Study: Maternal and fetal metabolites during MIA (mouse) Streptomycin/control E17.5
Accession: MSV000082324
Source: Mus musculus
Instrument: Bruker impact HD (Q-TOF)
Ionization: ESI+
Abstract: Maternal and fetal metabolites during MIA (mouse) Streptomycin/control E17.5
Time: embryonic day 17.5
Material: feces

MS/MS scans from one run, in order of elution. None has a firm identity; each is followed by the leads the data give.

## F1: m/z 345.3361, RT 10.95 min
75.0441 (107) C3H7O2+; 76.0501 (107); 83.0772 (88); 93.0552 (999) C3H9O3+; 99.1175 (103) C7H15+; 115.9691 (96); 161.9730 (103); 183.0079 (103); 252.9095 (111); 276.0139 (92); 286.2082 (100); 299.8935 (149); 303.9259 (111); 315.1861 (96)
Annotation: Likely the lipid MG O-18:0 (C21H44O3, [M+H]+).

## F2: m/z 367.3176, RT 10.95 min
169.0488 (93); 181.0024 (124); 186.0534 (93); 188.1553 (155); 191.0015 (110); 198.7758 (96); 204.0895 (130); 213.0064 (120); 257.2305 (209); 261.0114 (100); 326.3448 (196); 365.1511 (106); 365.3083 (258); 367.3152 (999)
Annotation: Best ion formula, uncertain: C21H44NaO3+. This scan alone may not settle the call.

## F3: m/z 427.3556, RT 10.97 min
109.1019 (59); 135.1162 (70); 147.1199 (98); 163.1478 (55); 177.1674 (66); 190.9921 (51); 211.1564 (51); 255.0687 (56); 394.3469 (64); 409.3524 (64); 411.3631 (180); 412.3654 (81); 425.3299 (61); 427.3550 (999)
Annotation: Best ion formula, uncertain: C29H47O2+.

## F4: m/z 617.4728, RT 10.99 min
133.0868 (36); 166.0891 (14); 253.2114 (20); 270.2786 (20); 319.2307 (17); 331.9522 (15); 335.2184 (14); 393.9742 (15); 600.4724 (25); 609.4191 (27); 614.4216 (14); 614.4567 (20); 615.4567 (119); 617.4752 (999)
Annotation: No confident formula. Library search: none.

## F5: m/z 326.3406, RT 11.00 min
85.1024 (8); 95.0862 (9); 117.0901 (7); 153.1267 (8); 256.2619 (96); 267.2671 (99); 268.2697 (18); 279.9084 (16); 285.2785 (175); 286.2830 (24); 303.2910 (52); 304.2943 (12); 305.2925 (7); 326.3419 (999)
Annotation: The ion is C21H44NO+. This scan alone may not settle the call.

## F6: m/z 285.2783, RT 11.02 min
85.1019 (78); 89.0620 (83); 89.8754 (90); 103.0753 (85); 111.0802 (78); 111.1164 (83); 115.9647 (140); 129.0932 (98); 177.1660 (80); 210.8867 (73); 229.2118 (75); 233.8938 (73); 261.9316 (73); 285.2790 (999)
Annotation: Best ion formula, uncertain: C18H37O2+. This scan alone may not settle the call.

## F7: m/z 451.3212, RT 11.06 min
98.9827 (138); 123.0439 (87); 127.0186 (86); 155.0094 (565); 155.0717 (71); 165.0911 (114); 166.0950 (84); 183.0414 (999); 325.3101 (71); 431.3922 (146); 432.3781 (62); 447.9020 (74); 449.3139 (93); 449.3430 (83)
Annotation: Small ions: 165.0911 C10H13O2+, 123.0439 C7H7O2+. No confident formula. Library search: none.

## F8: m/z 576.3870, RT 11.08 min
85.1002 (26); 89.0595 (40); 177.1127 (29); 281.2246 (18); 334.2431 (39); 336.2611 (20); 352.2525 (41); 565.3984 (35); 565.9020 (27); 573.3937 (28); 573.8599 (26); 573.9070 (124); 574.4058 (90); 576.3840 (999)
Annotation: Small ions: 89.0595 C4H9O2+. Commonly read as 89.0595 (polyethylene glycol unit), though other structures fit. No confident formula. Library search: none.

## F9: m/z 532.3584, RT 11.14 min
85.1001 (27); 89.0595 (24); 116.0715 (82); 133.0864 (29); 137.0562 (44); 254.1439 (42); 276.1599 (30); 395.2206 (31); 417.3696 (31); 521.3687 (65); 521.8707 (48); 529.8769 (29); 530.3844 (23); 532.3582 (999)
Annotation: Small ions: 89.0595 C4H9O2+. Commonly read as 89.0595 (polyethylene glycol unit), though other structures fit. No confident formula. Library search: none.

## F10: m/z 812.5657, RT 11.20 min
184.0730 (32); 308.2904 (42); 326.3054 (64) C20H40NO2+; 534.5232 (57) C35H68NO2+; 552.5359 (999); 553.5393 (269); 554.5394 (47); 650.5146 (104); 651.5212 (41); 809.5704 (45); 812.5647 (111) C41H83NO12P+ precursor
Annotation: Best ion formula, uncertain: C41H83NO12P+.

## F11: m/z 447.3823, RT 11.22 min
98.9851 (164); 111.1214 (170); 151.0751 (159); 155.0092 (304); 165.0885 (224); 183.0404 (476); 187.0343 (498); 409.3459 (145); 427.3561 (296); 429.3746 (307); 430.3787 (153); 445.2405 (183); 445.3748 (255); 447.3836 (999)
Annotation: Ion C29H51O3+, likely [M+H]+ of C29H50O3; structure open.

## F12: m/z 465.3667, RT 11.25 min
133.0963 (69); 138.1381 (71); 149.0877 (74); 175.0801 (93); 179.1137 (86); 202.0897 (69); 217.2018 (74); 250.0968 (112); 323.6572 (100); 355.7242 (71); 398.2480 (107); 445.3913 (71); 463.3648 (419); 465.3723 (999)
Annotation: Small ions: 133.0963 C5H13N2O2+. No confident formula. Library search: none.

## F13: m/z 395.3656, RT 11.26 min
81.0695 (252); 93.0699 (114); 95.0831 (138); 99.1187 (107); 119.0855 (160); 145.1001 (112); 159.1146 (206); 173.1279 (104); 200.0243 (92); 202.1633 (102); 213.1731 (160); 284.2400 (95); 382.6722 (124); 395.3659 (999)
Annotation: Best ion formula, uncertain: C29H47+. This scan alone may not settle the call.

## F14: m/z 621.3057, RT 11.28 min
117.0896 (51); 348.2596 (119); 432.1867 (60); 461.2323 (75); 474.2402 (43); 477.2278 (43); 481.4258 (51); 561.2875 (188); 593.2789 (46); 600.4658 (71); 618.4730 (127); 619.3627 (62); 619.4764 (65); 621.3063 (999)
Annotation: Best ion formula, uncertain: C37H41N4O5+. This scan alone may not settle the call.

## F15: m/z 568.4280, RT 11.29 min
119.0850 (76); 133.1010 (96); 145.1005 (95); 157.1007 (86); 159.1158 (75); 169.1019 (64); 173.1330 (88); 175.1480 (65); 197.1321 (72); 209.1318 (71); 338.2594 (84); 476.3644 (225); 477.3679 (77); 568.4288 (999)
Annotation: Small ions: 159.1158 C12H15+, 157.1007 C12H13+, 145.1005 C11H13+, 133.1010 C10H13+, 119.0850 C9H11+. No confident formula. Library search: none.
